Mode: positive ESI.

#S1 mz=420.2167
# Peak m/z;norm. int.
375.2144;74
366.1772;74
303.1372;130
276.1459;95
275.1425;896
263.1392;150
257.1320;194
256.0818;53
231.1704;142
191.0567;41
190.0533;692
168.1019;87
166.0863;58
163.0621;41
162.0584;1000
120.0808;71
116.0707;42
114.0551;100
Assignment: Tentative composition C18H34N3O6S+. Another ion of the same compound would help confirm this. Retention time: 188 s.
Annotated peaks: 114.0551: C5H8NO2+; 116.0707: C5H10NO2+; 120.0808: C8H10N+; 162.0584: C6H12NO2S+; 166.0863: C9H12NO2+; 168.1019: C9H14NO2+; 190.0533: C7H12NO3S+; 231.1704: C11H23N2O3+; 256.0818: C11H14NO6+; 257.1320: C12H21N2O2S+; 275.1425: C12H23N2O3S+; 303.1372: C13H23N2O4S+

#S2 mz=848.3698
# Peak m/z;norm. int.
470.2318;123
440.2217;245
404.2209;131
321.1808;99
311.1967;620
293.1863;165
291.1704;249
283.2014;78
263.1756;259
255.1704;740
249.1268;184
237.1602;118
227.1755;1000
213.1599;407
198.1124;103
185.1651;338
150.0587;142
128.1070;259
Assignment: Fragments with one fitting formula: 128.1070 C7H14NO+. Retention time: 178 s.

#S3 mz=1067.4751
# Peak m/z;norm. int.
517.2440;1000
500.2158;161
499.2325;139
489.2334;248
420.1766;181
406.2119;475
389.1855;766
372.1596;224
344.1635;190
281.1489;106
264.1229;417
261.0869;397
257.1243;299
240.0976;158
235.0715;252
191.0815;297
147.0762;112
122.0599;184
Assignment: Fragments with one fitting formula: 147.0762 C5H11N2O3+, 122.0599 C7H8NO+. Retention time: 196 s.

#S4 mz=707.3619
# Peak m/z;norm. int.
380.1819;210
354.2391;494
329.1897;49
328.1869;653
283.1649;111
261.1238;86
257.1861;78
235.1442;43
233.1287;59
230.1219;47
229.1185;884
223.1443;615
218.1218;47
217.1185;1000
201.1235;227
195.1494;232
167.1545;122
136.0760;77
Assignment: Fragments with one fitting formula: 167.1545 C10H19N2+, 136.0760 C8H10NO+. Retention time: 165 s.

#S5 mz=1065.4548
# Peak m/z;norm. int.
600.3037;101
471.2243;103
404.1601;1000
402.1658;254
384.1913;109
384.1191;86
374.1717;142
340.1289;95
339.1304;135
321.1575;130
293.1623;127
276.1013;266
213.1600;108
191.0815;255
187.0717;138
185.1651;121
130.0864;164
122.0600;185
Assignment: Fragments with one fitting formula: 130.0864 C6H12NO2+, 122.0600 C7H8NO+. Retention time: 185 s.

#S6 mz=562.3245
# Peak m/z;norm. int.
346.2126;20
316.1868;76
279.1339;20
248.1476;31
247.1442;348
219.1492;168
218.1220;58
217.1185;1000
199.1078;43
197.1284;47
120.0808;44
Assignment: Unknown. Retention time: 177 s.

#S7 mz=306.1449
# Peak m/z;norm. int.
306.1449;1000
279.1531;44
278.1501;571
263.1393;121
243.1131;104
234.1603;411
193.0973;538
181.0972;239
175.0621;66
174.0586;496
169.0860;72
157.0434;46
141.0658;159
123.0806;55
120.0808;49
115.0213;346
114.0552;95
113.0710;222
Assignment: Tentative composition C15H20N3O4+. Retention time: 177 s.
Annotated peaks: 113.0710: C5H9N2O+; 114.0552: C5H8NO2+; 120.0808: C8H10N+; 123.0806: C8H11O+; 141.0658: C6H9N2O2+; 169.0860: C9H13O3+; 181.0972: C9H13N2O2+; 193.0973: C10H13N2O2+; 234.1603: C13H20N3O+ (C2O3 lost); 243.1131: C14H15N2O2+ (CH5NO2 lost); 263.1393: C14H19N2O3+ (HNCO lost); 278.1501: C14H20N3O3+ (CO lost); 306.1449: C15H20N3O4+ (precursor)

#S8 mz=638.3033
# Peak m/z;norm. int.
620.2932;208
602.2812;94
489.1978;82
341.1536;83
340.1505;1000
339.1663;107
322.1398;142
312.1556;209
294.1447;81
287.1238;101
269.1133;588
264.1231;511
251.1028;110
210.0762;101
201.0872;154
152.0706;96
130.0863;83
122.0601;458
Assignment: Likely formula C29H43N5O11 ([M+H]+, ion C29H44N5O11+). This scan alone may not settle the call. Retention time: 184 s.
Annotated peaks: 122.0601: C7H8NO+; 130.0863: C6H12NO2+; 152.0706: C8H10NO2+; 201.0872: C8H13N2O4+; 210.0762: C10H12NO4+; 251.1028: C12H15N2O4+; 264.1231: C14H18NO4+; 269.1133: C12H17N2O5+; 287.1238: C12H19N2O6+; 294.1447: C14H20N3O4+; 312.1556: C14H22N3O5+; 322.1398: C15H20N3O5+; 340.1505: C15H22N3O6+; 489.1978: C23H29N4O8+; 602.2812: C29H40N5O9+ (2 H2O lost); 620.2932: C29H42N5O10+ (H2O lost)

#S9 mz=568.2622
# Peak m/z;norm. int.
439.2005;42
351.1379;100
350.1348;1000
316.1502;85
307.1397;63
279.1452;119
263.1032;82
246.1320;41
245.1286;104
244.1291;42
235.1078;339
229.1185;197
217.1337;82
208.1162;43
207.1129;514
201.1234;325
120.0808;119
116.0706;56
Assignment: Tentative composition C25H38N5O10+. Retention time: 159 s.
Annotated peaks: 116.0706: C5H10NO2+; 120.0808: C8H10N+; 201.1234: C9H17N2O3+; 207.1129: C11H15N2O2+; 217.1337: C13H17N2O+; 229.1185: C10H17N2O4+; 235.1078: C12H15N2O3+; 244.1291: C10H18N3O4+; 245.1286: C14H17N2O2+; 263.1032: C13H15N2O4+; 316.1502: C13H22N3O6+; 350.1348: C16H20N3O6+

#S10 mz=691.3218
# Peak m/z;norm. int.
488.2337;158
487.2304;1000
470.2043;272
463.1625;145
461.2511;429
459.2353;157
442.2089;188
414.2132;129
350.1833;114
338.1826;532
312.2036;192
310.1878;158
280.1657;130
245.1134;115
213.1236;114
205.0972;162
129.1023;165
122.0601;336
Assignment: Tentative composition C34H43N8O8+. Retention time: 163 s.
Annotated peaks: 122.0601: C7H8NO+; 129.1023: C6H13N2O+; 205.0972: C11H13N2O2+; 213.1236: C10H17N2O3+; 245.1134: C10H17N2O5+; 280.1657: C14H22N3O3+; 310.1878: C14H24N5O3+; 312.2036: C14H26N5O3+; 350.1833: C16H24N5O4+; 442.2089: C22H28N5O5+; 459.2353: C22H31N6O5+; 461.2511: C22H33N6O5+; 463.1625: C24H23N4O6+; 470.2043: C23H28N5O6+; 487.2304: C23H31N6O6+

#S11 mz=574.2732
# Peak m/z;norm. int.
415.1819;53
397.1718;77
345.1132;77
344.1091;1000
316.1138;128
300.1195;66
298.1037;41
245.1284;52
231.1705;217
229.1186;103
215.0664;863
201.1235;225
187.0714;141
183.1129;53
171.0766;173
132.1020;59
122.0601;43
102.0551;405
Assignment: Tentative composition C27H41N3NaO9+. Another ion of the same compound would help confirm this. Retention time: 171 s.
Annotated peaks: 102.0551: C4H8NO2+; 122.0601: C7H8NO+; 132.1020: C6H14NO2+; 171.0766: C7H11N2O3+; 183.1129: C9H15N2O2+; 187.0714: C7H11N2O4+; 201.1235: C9H17N2O3+; 215.0664: C8H11N2O5+; 229.1186: C10H17N2O4+; 231.1705: C11H23N2O3+; 245.1284: C14H17N2O2+; 298.1037: C12H16N3O6+; 300.1195: C12H18N3O6+; 316.1138: C12H18N3O7+; 344.1091: C13H18N3O8+

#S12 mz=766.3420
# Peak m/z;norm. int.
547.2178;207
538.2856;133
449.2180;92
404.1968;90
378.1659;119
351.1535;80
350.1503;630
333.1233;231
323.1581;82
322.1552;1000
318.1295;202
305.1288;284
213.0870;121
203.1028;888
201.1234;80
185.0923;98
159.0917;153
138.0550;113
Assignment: Fragments with one fitting formula: 159.0917 C10H11N2+, 138.0550 C7H8NO2+. Retention time: 173 s.

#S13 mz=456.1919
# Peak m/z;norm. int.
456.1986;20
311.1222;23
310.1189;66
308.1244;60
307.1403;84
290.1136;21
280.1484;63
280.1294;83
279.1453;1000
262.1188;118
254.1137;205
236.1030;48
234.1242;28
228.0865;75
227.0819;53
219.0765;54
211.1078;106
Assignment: Tentative composition C19H30N5O6S+. Retention time: 185 s.
Annotated peaks: 211.1078: C10H15N2O3+; 219.0765: C11H11N2O3+; 228.0865: C10H14NO5+; 236.1030: C11H14N3O3+; 254.1137: C11H16N3O4+; 262.1188: C13H16N3O3+; 279.1453: C13H19N4O3+; 280.1294: C13H18N3O4+; 307.1403: C14H19N4O4+; 308.1244: C14H18N3O5+

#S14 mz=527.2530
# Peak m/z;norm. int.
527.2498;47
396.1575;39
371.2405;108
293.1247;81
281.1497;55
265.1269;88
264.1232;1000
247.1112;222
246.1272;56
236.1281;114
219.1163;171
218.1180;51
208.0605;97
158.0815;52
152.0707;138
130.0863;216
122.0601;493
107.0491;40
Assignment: Fragments with one fitting formula: 158.0815 C7H12NO3+, 152.0707 C8H10NO2+, 130.0863 C6H12NO2+, 122.0601 C7H8NO+. Tentative formulas, best first: C24H39N4O7S+, score 0.11. Retention time: 192 s.

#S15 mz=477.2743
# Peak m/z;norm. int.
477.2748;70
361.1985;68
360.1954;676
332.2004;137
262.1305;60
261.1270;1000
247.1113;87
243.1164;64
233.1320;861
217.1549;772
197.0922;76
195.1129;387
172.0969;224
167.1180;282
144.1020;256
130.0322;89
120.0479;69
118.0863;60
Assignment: Tentative formulas, best first: C29H37N2O4+, score 0.59; C21H41N4O6S+, score 0.40. If right, neutral C29H36N2O4, [M+H]+. Assuming C29H37N2O4+: peaks explained: 360.1954 C24H26NO2+, 332.2004 C23H26NO+, 261.1270 C19H17O+, 247.1113 C18H15O+, 243.1164 C19H15+, 233.1320 C18H17+, 217.1549 C10H21N2O3+, 197.0922 C9H13N2O3+, 195.1129 C10H15N2O2+, 172.0969 C8H14NO3+, 167.1180 C9H15N2O+, 144.1020 C7H14NO2+, 118.0863 C5H12NO2+. Retention time: 182 s.

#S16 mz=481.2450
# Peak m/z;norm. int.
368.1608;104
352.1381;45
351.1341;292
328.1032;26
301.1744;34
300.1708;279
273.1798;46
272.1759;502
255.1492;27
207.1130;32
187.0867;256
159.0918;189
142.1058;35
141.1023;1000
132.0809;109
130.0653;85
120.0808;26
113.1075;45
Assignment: Tentatively CCC(C)C(N)C(=O)NC(Cc1c[nH]c2ccccc12)C(=O)NC(Cc1ccc(O)cc1)C(=O)O or a related isomer (C26H32N4O5, [M+H]+). Likely class: Polypeptides. Retention time: 189 s.
Structure candidates for C26H32N4O5 [M+H]+, most likely first: CCC(C)C(N)C(=O)NC(Cc1c[nH]c2ccccc12)C(=O)NC(Cc1ccc(O)cc1)C(=O)O, p=0.33; CC(C)CC(N)C(=O)NC(Cc1c[nH]c2ccccc12)C(=O)NC(Cc1ccc(O)cc1)C(=O)O, p=0.11; other, p=0.56
Annotated peaks: 113.1075: C6H13N2+; 130.0653: C9H8N+; 132.0809: C9H10N+; 141.1023: C7H13N2O+; 159.0918: C10H11N2+; 187.0867: C11H11N2O+; 272.1759: C16H22N3O+; 300.1708: C17H22N3O2+; 351.1341: C20H19N2O4+; 368.1608: C20H22N3O4+

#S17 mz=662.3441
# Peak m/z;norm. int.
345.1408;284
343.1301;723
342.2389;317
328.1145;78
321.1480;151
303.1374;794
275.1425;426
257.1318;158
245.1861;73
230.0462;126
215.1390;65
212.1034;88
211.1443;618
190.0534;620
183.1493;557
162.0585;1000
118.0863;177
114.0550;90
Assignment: Fragments with one fitting formula: 118.0863 C5H12NO2+, 114.0550 C5H8NO2+. Retention time: 162 s.

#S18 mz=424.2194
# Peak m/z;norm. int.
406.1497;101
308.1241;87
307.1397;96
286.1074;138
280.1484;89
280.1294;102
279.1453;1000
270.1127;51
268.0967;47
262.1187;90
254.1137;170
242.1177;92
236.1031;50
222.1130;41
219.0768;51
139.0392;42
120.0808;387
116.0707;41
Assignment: Fragments with one fitting formula: 120.0808 C8H10N+. Retention time: 190 s.

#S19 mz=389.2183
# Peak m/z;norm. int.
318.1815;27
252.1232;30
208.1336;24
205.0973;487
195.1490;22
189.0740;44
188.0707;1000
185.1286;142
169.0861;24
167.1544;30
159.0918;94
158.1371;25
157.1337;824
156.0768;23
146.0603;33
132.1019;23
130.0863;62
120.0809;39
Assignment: Tentatively CC(C)CC(NC(=O)C(C)N)C(=O)NC(Cc1c[nH]c2ccccc12)C(=O)O or a related isomer (C20H28N4O4, [M+H]+). Likely class: Polypeptides. Retention time: 183 s.
Structure candidates for C20H28N4O4 [M+H]+, most likely first: CC(C)CC(NC(=O)C(C)N)C(=O)NC(Cc1c[nH]c2ccccc12)C(=O)O, p=0.31; CCC(C)C(NC(=O)C(C)N)C(=O)NC(Cc1c[nH]c2ccccc12)C(=O)O, p=0.04; other, p=0.65
Annotated peaks: 130.0863: C6H12NO2+; 157.1337: C8H17N2O+; 159.0918: C10H11N2+; 185.1286: C9H17N2O2+; 188.0707: C11H10NO2+; 205.0973: C11H13N2O2+

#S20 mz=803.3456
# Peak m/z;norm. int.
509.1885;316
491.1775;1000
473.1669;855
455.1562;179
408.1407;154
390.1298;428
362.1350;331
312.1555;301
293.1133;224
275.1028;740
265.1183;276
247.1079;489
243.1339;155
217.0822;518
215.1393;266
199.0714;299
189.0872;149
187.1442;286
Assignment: No confident match or formula. Retention time: 165 s.

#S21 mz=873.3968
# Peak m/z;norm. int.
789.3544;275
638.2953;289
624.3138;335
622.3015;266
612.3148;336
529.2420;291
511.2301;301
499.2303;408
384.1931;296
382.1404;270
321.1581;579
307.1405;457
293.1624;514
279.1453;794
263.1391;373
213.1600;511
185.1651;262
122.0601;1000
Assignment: Fragments with one fitting formula: 122.0601 C7H8NO+. Retention time: 185 s.

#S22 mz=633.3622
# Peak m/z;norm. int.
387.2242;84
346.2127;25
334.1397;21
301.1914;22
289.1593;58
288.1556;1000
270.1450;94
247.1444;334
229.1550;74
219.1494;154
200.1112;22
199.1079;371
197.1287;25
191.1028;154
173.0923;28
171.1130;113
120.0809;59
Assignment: Fragments with one fitting formula: 171.1130 C8H15N2O2+, 120.0809 C8H10N+. Retention time: 180 s.

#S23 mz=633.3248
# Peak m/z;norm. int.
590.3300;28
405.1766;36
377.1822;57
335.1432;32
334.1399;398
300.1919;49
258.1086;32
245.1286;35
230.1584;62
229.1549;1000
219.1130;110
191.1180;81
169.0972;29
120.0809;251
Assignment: Fragments with one fitting formula: 120.0809 C8H10N+. Retention time: 174 s.

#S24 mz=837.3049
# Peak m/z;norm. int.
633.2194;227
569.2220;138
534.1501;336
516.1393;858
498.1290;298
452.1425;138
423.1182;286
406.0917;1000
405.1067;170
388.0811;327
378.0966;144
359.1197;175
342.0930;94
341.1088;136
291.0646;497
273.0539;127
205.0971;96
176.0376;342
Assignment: Unknown. Retention time: 186 s.

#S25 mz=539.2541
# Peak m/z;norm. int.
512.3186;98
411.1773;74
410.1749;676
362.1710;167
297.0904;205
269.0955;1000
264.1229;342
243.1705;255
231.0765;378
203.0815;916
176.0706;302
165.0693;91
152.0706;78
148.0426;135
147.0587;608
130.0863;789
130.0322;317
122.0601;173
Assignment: Fragments with one fitting formula: 152.0706 C8H10NO2+, 130.0863 C6H12NO2+, 122.0601 C7H8NO+. Tentative formulas, best first: C25H39N4O7S+, score 0.24. Retention time: 191 s.

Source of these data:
Organism: Streptomyces sp. BK042
Instrument: Q Exactive
Preparation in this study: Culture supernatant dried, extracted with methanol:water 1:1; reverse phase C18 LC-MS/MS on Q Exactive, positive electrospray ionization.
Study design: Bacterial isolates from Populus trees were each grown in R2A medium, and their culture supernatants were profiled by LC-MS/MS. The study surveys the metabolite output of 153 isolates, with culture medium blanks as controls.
Medium: R2A
Method: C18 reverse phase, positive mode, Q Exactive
Material: culture supernatant
Extract: methanol-water (1:1)
Strain: Streptomyces sp. BK042
Study: Populus trees 153 microbial isolates
Tags: Populus tree, Plant-microbiome
Repository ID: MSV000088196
